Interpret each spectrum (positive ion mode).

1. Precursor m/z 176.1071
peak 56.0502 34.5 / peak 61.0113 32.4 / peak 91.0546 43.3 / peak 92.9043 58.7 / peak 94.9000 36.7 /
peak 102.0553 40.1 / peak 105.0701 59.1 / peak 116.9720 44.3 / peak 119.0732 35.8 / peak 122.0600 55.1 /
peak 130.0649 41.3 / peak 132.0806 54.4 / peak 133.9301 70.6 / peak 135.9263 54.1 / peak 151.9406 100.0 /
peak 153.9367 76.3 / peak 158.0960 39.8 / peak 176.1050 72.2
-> Losses from the precursor: H2O to 158.0960, C2H6O to 130.0649. Low-mass fragments fit 132.0806 C9H10N+, 130.0649 C9H8N+, 105.0701 C8H9+, 91.0546 C7H7+, 56.0502 C3H6N+. Retention 5.8 min.

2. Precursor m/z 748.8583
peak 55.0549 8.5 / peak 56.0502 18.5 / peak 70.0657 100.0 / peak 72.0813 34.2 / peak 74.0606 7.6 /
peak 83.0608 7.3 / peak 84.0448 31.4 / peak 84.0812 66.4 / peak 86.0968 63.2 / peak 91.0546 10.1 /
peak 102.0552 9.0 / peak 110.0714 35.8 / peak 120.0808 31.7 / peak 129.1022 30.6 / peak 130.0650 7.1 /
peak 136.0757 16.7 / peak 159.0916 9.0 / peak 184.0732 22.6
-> Low-mass fragments fit 159.0916 C10H11N2+, 130.0650 C9H8N+, 120.0808 C8H10N+, 110.0714 C5H8N3+, 102.0552 C4H8NO2+, 91.0546 C7H7+, 86.0968 C5H12N+, 84.0812 C5H10N+, 84.0448 C4H6NO+, 83.0608 C4H7N2+, 74.0606 C3H8NO+, 72.0813 C4H10N+, 70.0657 C4H8N+, 56.0502 C3H6N+, 55.0549 C4H7+. Retention 5.8 min.

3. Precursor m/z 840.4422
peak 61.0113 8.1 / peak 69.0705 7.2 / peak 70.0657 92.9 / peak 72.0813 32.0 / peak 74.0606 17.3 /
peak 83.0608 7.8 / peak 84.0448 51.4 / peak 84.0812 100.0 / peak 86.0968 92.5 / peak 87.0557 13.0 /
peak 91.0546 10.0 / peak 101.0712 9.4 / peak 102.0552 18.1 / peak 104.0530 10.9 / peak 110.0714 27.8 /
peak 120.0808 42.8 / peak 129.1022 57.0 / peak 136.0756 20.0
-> Low-mass fragments fit 120.0808 C8H10N+, 110.0714 C5H8N3+, 102.0552 C4H8NO2+, 101.0712 C4H9N2O+, 91.0546 C7H7+, 87.0557 C3H7N2O+, 86.0968 C5H12N+, 84.0812 C5H10N+, 84.0448 C4H6NO+, 83.0608 C4H7N2+, 74.0606 C3H8NO+, 72.0813 C4H10N+, 70.0657 C4H8N+, 69.0705 C5H9+. Retention 5.8 min.

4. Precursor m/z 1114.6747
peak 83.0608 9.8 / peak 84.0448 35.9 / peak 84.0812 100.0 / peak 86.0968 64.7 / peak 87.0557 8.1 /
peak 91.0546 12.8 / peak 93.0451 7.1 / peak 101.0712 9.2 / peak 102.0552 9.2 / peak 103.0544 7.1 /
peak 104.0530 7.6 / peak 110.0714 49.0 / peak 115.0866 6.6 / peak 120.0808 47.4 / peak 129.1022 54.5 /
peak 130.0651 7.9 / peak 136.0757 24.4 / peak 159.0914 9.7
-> Low-mass fragments fit 159.0914 C10H11N2+, 130.0651 C9H8N+, 120.0808 C8H10N+, 115.0866 C5H11N2O+, 110.0714 C5H8N3+, 103.0544 C8H7+, 102.0552 C4H8NO2+, 101.0712 C4H9N2O+, 93.0451 C5H5N2+, 91.0546 C7H7+, 87.0557 C3H7N2O+, 86.0968 C5H12N+, 84.0812 C5H10N+, 84.0448 C4H6NO+, 83.0608 C4H7N2+. Retention 5.8 min.

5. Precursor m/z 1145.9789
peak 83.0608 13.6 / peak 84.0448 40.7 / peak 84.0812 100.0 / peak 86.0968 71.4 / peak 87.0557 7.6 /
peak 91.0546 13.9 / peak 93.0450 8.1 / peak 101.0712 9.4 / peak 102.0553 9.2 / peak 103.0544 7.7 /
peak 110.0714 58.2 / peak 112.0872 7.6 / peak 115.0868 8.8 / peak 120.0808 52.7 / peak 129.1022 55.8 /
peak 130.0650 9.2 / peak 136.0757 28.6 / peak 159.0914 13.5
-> Low-mass fragments fit 159.0914 C10H11N2+, 130.0650 C9H8N+, 120.0808 C8H10N+, 115.0868 C5H11N2O+, 112.0872 C5H10N3+, 110.0714 C5H8N3+, 103.0544 C8H7+, 102.0553 C4H8NO2+, 101.0712 C4H9N2O+, 93.0450 C5H5N2+, 91.0546 C7H7+, 87.0557 C3H7N2O+, 86.0968 C5H12N+, 84.0812 C5H10N+, 84.0448 C4H6NO+, 83.0608 C4H7N2+. Retention 5.8 min.

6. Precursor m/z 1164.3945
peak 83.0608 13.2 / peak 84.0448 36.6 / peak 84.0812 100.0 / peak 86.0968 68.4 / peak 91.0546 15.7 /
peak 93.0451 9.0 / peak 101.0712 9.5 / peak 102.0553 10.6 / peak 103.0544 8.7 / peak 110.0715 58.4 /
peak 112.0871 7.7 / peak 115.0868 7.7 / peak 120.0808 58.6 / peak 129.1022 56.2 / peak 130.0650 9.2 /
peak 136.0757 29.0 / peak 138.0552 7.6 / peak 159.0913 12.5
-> Low-mass fragments fit 159.0913 C10H11N2+, 138.0552 C7H8NO2+, 130.0650 C9H8N+, 120.0808 C8H10N+, 115.0868 C5H11N2O+, 112.0871 C5H10N3+, 110.0715 C5H8N3+, 103.0544 C8H7+, 102.0553 C4H8NO2+, 101.0712 C4H9N2O+, 93.0451 C5H5N2+, 91.0546 C7H7+, 86.0968 C5H12N+, 84.0812 C5H10N+, 84.0448 C4H6NO+, 83.0608 C4H7N2+. Retention 5.9 min.

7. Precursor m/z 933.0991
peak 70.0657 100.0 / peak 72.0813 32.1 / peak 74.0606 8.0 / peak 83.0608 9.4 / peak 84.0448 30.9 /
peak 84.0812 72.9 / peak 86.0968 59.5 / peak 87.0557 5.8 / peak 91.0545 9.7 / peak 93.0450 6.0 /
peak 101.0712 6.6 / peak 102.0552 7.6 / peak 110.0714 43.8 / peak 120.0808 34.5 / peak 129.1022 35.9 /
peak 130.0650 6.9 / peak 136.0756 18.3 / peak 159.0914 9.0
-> Low-mass fragments fit 159.0914 C10H11N2+, 130.0650 C9H8N+, 120.0808 C8H10N+, 110.0714 C5H8N3+, 102.0552 C4H8NO2+, 101.0712 C4H9N2O+, 93.0450 C5H5N2+, 91.0545 C7H7+, 87.0557 C3H7N2O+, 86.0968 C5H12N+, 84.0812 C5H10N+, 84.0448 C4H6NO+, 83.0608 C4H7N2+, 74.0606 C3H8NO+, 72.0813 C4H10N+, 70.0657 C4H8N+. Retention 5.9 min.

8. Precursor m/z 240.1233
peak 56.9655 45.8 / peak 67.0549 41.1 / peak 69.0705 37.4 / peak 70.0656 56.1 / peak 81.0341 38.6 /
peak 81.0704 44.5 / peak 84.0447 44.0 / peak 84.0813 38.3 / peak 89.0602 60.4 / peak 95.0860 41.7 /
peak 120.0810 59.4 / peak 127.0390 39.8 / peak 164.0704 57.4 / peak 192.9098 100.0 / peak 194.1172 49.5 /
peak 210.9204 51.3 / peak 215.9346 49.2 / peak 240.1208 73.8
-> Low-mass fragments fit 120.0810 C8H10N+, 95.0860 C7H11+, 89.0602 C4H9O2+, 84.0813 C5H10N+, 84.0447 C4H6NO+, 81.0704 C6H9+, 81.0341 C5H5O+, 70.0656 C4H8N+, 69.0705 C5H9+, 67.0549 C5H7+. Retention 5.9 min.

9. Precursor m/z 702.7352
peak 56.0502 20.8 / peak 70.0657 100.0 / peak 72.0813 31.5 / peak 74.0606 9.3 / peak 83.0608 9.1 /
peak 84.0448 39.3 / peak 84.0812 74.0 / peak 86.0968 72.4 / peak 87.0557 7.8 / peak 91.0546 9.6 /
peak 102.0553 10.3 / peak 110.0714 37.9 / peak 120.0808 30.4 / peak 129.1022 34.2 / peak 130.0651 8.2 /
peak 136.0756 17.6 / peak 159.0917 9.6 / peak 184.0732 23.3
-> Low-mass fragments fit 159.0917 C10H11N2+, 130.0651 C9H8N+, 120.0808 C8H10N+, 110.0714 C5H8N3+, 102.0553 C4H8NO2+, 91.0546 C7H7+, 87.0557 C3H7N2O+, 86.0968 C5H12N+, 84.0812 C5H10N+, 84.0448 C4H6NO+, 83.0608 C4H7N2+, 74.0606 C3H8NO+, 72.0813 C4H10N+, 70.0657 C4H8N+, 56.0502 C3H6N+. Retention 5.9 min.

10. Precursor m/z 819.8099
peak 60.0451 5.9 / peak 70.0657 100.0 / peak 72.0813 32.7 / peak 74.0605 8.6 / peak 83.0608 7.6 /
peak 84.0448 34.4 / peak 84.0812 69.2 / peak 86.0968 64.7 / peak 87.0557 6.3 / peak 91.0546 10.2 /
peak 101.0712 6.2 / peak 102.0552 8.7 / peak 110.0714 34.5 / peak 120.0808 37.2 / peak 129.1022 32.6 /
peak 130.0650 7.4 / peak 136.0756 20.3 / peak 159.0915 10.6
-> Low-mass fragments fit 159.0915 C10H11N2+, 130.0650 C9H8N+, 120.0808 C8H10N+, 110.0714 C5H8N3+, 102.0552 C4H8NO2+, 101.0712 C4H9N2O+, 91.0546 C7H7+, 87.0557 C3H7N2O+, 86.0968 C5H12N+, 84.0812 C5H10N+, 84.0448 C4H6NO+, 83.0608 C4H7N2+, 74.0605 C3H8NO+, 72.0813 C4H10N+, 70.0657 C4H8N+, 60.0451 C2H6NO+. Retention 5.9 min.

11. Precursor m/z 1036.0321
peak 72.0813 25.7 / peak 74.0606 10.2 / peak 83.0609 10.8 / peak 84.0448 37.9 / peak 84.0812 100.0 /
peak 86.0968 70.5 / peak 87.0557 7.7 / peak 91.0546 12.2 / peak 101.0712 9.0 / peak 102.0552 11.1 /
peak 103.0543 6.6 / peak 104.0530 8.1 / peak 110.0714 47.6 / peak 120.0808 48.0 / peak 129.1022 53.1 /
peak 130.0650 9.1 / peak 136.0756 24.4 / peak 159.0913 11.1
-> Low-mass fragments fit 159.0913 C10H11N2+, 130.0650 C9H8N+, 120.0808 C8H10N+, 110.0714 C5H8N3+, 103.0543 C8H7+, 102.0552 C4H8NO2+, 101.0712 C4H9N2O+, 91.0546 C7H7+, 87.0557 C3H7N2O+, 86.0968 C5H12N+, 84.0812 C5H10N+, 84.0448 C4H6NO+, 83.0609 C4H7N2+, 74.0606 C3H8NO+, 72.0813 C4H10N+. Retention 5.9 min.

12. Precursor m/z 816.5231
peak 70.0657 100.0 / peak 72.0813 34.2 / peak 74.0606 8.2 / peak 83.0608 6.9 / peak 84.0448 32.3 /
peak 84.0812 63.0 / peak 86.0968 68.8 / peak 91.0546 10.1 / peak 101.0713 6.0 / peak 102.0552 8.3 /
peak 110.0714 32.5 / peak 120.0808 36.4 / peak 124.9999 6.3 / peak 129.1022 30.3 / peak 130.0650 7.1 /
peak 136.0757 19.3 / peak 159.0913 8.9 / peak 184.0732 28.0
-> Low-mass fragments fit 159.0913 C10H11N2+, 130.0650 C9H8N+, 120.0808 C8H10N+, 110.0714 C5H8N3+, 102.0552 C4H8NO2+, 101.0713 C4H9N2O+, 91.0546 C7H7+, 86.0968 C5H12N+, 84.0812 C5H10N+, 84.0448 C4H6NO+, 83.0608 C4H7N2+, 74.0606 C3H8NO+, 72.0813 C4H10N+, 70.0657 C4H8N+. Retention 5.9 min.

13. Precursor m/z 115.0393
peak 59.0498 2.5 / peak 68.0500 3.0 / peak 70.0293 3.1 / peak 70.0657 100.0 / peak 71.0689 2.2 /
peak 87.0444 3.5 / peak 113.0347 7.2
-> Unassigned. Retention 5.9 min.

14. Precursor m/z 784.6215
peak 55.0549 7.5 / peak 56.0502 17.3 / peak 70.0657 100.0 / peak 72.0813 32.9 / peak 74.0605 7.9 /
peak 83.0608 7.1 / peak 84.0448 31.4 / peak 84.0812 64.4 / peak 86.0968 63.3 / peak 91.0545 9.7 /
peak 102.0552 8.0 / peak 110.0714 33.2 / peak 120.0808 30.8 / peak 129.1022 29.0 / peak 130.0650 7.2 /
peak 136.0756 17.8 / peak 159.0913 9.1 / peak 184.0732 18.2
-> Low-mass fragments fit 159.0913 C10H11N2+, 130.0650 C9H8N+, 120.0808 C8H10N+, 110.0714 C5H8N3+, 102.0552 C4H8NO2+, 91.0545 C7H7+, 86.0968 C5H12N+, 84.0812 C5H10N+, 84.0448 C4H6NO+, 83.0608 C4H7N2+, 74.0605 C3H8NO+, 72.0813 C4H10N+, 70.0657 C4H8N+, 56.0502 C3H6N+, 55.0549 C4H7+. Retention 5.9 min.

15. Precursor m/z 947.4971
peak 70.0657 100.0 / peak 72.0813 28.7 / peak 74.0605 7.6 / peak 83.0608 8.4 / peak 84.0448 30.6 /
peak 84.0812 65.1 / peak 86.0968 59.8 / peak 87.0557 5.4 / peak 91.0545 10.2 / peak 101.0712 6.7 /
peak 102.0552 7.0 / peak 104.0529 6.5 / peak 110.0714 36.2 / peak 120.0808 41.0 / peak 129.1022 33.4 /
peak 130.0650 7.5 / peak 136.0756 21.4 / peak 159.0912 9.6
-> Low-mass fragments fit 130.0650 C9H8N+, 120.0808 C8H10N+, 110.0714 C5H8N3+, 102.0552 C4H8NO2+, 101.0712 C4H9N2O+, 91.0545 C7H7+, 87.0557 C3H7N2O+, 86.0968 C5H12N+, 84.0812 C5H10N+, 84.0448 C4H6NO+, 83.0608 C4H7N2+, 74.0605 C3H8NO+, 72.0813 C4H10N+, 70.0657 C4H8N+. Retention 5.9 min.

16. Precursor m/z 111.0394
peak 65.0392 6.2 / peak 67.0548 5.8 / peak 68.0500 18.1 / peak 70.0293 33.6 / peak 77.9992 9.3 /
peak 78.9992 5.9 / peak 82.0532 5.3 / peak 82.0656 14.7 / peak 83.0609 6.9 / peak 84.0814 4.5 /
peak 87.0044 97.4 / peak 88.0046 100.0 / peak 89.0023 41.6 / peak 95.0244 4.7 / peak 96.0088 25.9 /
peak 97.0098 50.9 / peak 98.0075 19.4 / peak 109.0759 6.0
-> Unknown. Retention 6.0 min.

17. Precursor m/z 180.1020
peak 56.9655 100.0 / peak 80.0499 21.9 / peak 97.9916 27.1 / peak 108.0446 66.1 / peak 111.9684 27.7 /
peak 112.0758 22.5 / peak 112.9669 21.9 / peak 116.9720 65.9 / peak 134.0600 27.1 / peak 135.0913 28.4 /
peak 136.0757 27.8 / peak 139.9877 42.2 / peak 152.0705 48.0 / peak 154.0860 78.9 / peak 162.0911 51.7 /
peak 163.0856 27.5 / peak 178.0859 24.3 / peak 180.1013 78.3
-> C10H14NO2+; most likely C10H13NO2 as [M+H]+. No structure assigned. (p = 0.90). Retention 6.0 min.
Possible structures for C10H13NO2 [M+H]+ (probability): phenacetin, CCOc1ccc(NC(C)=O)cc1 (0.28); none of these (0.72)
Peaks: 180.1013 = C10H14NO2+ precursor; 162.0911 = C10H12NO+ (loss of H2O); 154.0860 = C8H12NO2+ (loss of C2H2); 152.0705 = C8H10NO2+ (loss of C2H4); 136.0757 = C8H10NO+ (loss of C2H4O); 134.0600 = C8H8NO+ (loss of C2H6O); 112.0758 = C6H10NO+ (loss of C4H4O); 108.0446 = C6H6NO+ (loss of C4H8O); 80.0499 = C5H6N+ (loss of C5H8O2)

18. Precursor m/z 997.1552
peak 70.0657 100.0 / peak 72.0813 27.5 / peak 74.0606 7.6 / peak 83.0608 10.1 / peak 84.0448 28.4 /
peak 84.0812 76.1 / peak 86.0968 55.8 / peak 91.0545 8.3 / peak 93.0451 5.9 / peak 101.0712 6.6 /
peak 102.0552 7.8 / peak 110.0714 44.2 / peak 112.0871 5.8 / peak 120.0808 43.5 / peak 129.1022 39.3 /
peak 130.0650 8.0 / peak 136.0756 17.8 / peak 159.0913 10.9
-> Low-mass fragments fit 159.0913 C10H11N2+, 130.0650 C9H8N+, 120.0808 C8H10N+, 112.0871 C5H10N3+, 110.0714 C5H8N3+, 102.0552 C4H8NO2+, 101.0712 C4H9N2O+, 93.0451 C5H5N2+, 91.0545 C7H7+, 86.0968 C5H12N+, 84.0812 C5H10N+, 84.0448 C4H6NO+, 83.0608 C4H7N2+, 74.0606 C3H8NO+, 72.0813 C4H10N+, 70.0657 C4H8N+. Retention 6.0 min.

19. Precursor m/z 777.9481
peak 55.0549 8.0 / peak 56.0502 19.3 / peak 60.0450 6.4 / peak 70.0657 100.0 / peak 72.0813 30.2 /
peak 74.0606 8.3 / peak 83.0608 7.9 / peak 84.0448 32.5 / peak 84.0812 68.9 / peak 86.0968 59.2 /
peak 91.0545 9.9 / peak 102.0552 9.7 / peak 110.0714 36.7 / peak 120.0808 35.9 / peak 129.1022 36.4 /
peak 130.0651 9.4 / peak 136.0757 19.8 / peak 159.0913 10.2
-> Low-mass fragments fit 159.0913 C10H11N2+, 130.0651 C9H8N+, 120.0808 C8H10N+, 110.0714 C5H8N3+, 102.0552 C4H8NO2+, 91.0545 C7H7+, 86.0968 C5H12N+, 84.0812 C5H10N+, 84.0448 C4H6NO+, 83.0608 C4H7N2+, 74.0606 C3H8NO+, 72.0813 C4H10N+, 70.0657 C4H8N+, 60.0450 C2H6NO+, 56.0502 C3H6N+, 55.0549 C4H7+. Retention 6.0 min.

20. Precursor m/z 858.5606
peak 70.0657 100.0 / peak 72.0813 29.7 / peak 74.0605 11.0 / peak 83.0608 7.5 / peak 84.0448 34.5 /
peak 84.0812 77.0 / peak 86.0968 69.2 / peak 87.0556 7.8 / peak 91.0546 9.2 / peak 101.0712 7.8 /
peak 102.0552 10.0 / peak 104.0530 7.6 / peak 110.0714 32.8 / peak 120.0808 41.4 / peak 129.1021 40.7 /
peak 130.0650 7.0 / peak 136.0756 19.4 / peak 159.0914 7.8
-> Low-mass fragments fit 159.0914 C10H11N2+, 130.0650 C9H8N+, 120.0808 C8H10N+, 110.0714 C5H8N3+, 102.0552 C4H8NO2+, 101.0712 C4H9N2O+, 91.0546 C7H7+, 87.0556 C3H7N2O+, 86.0968 C5H12N+, 84.0812 C5H10N+, 84.0448 C4H6NO+, 83.0608 C4H7N2+, 74.0605 C3H8NO+, 72.0813 C4H10N+, 70.0657 C4H8N+. Retention 6.0 min.

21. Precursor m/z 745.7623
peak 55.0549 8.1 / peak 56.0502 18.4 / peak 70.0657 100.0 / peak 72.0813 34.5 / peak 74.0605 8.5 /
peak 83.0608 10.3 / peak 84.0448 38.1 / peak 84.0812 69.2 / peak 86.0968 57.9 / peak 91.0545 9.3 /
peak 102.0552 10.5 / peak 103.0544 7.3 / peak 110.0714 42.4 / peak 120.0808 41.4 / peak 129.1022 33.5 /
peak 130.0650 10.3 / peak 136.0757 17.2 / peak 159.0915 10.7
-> Low-mass fragments fit 159.0915 C10H11N2+, 130.0650 C9H8N+, 120.0808 C8H10N+, 110.0714 C5H8N3+, 103.0544 C8H7+, 102.0552 C4H8NO2+, 91.0545 C7H7+, 86.0968 C5H12N+, 84.0812 C5H10N+, 84.0448 C4H6NO+, 83.0608 C4H7N2+, 74.0605 C3H8NO+, 72.0813 C4H10N+, 70.0657 C4H8N+, 56.0502 C3H6N+, 55.0549 C4H7+. Retention 6.0 min.

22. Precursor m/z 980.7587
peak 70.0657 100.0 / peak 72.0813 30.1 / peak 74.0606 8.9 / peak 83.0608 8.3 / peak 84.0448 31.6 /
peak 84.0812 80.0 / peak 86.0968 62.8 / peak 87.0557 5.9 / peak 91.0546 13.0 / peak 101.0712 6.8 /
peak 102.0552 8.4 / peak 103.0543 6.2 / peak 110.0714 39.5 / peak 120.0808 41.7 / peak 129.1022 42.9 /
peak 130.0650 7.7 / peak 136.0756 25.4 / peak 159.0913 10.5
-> Low-mass fragments fit 159.0913 C10H11N2+, 130.0650 C9H8N+, 120.0808 C8H10N+, 110.0714 C5H8N3+, 103.0543 C8H7+, 102.0552 C4H8NO2+, 101.0712 C4H9N2O+, 91.0546 C7H7+, 87.0557 C3H7N2O+, 86.0968 C5H12N+, 84.0812 C5H10N+, 84.0448 C4H6NO+, 83.0608 C4H7N2+, 74.0606 C3H8NO+, 72.0813 C4H10N+, 70.0657 C4H8N+. Retention 6.0 min.

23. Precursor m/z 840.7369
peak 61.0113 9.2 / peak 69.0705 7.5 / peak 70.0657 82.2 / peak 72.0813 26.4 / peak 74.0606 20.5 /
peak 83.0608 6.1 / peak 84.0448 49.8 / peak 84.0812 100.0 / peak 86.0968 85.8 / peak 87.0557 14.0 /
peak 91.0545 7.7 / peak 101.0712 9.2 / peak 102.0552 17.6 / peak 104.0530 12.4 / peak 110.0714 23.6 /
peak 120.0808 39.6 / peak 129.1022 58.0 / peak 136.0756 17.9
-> Low-mass fragments fit 120.0808 C8H10N+, 110.0714 C5H8N3+, 102.0552 C4H8NO2+, 101.0712 C4H9N2O+, 91.0545 C7H7+, 87.0557 C3H7N2O+, 86.0968 C5H12N+, 84.0812 C5H10N+, 84.0448 C4H6NO+, 83.0608 C4H7N2+, 74.0606 C3H8NO+, 72.0813 C4H10N+, 70.0657 C4H8N+, 69.0705 C5H9+. Retention 6.0 min.

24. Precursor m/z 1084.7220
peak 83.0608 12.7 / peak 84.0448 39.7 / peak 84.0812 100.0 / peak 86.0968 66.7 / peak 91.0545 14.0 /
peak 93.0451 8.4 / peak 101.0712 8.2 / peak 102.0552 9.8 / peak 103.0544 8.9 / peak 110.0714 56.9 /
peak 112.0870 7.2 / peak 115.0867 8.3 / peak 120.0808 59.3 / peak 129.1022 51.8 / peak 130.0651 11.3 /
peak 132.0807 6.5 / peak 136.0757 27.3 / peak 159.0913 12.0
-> Low-mass fragments fit 159.0913 C10H11N2+, 132.0807 C9H10N+, 130.0651 C9H8N+, 120.0808 C8H10N+, 115.0867 C5H11N2O+, 112.0870 C5H10N3+, 110.0714 C5H8N3+, 103.0544 C8H7+, 102.0552 C4H8NO2+, 101.0712 C4H9N2O+, 93.0451 C5H5N2+, 91.0545 C7H7+, 86.0968 C5H12N+, 84.0812 C5H10N+, 84.0448 C4H6NO+, 83.0608 C4H7N2+. Retention 6.0 min.

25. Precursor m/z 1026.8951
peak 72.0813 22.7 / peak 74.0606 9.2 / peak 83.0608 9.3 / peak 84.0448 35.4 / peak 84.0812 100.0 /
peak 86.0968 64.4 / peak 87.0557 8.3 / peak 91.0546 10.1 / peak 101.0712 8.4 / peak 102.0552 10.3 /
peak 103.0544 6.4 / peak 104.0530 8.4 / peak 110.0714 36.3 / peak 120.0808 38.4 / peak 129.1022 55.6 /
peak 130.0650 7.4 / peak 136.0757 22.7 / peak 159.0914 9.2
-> Low-mass fragments fit 159.0914 C10H11N2+, 130.0650 C9H8N+, 120.0808 C8H10N+, 110.0714 C5H8N3+, 103.0544 C8H7+, 102.0552 C4H8NO2+, 101.0712 C4H9N2O+, 91.0546 C7H7+, 87.0557 C3H7N2O+, 86.0968 C5H12N+, 84.0812 C5H10N+, 84.0448 C4H6NO+, 83.0608 C4H7N2+, 74.0606 C3H8NO+, 72.0813 C4H10N+. Retention 6.0 min.

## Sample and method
Source: Mus musculus
Acquired on: Q Exactive Plus
Treatment: infected, vehicle (water)
Strain: C3H/HeJ
Material: liver
Method: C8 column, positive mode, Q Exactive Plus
Time: 17 days after infection
Health: acute Chagas disease
Project: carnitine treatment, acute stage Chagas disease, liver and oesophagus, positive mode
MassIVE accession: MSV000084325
